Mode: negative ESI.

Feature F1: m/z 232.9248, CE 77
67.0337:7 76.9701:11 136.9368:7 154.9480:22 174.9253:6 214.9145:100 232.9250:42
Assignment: Reads as inorganic or metal-containing ion. Retention time: 18.1 min.

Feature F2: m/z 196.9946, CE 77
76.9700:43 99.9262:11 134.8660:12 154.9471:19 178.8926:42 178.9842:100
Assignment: Reads as inorganic or metal-containing ion. Retention time: 18.2 min.

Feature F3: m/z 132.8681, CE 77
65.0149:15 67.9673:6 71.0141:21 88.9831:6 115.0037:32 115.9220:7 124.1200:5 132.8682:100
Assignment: No formula scored well. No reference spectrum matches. The spectrum may be mixed. Retention time: 18.2 min.

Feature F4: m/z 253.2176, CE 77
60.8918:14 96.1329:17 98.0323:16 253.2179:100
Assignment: The ion is C16H29O2-. Retention time: 18.2 min.

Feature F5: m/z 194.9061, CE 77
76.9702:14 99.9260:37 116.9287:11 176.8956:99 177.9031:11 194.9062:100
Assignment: Reads as inorganic or metal-containing ion. Retention time: 18.2 min.

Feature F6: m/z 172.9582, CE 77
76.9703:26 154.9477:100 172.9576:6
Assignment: Ion formula probably C2H5O5S2-. A better scan would help confirm this. Retention time: 18.2 min.
Fragment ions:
  76.9703 CHO2S- loss of CH4O3S
  154.9477 C2H3O4S2- loss of H2O
  172.9576 C2H5O5S2- precursor

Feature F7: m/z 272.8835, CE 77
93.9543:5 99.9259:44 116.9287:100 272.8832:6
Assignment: Reads as inorganic or metal-containing ion. Retention time: 18.2 min.

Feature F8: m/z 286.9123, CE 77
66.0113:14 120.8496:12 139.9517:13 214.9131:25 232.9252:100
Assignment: Reads as inorganic or metal-containing ion. Retention time: 18.2 min.

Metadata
MS platform: Thermo Orbitrap Exploris 240
Run type: pooled QC
This injection: material: Bacterial cells
Study: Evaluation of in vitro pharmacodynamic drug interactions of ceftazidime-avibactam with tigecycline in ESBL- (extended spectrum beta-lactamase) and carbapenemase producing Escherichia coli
